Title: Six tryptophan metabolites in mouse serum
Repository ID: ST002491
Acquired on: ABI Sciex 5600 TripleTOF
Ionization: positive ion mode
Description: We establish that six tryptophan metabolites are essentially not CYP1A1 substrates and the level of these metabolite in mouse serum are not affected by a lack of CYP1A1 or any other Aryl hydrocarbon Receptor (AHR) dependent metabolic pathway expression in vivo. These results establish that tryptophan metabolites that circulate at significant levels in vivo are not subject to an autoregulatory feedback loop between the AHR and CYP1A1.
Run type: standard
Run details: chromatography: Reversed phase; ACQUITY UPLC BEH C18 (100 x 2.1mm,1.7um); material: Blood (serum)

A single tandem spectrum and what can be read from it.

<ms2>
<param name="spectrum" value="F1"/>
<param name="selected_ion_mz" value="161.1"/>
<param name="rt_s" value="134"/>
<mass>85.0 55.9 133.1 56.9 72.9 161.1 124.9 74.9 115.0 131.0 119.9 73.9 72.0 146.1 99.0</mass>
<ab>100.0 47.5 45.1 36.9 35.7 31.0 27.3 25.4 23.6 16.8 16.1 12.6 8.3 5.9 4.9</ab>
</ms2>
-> Reads as inorganic or metal-containing ion. This scan alone may not settle the call.
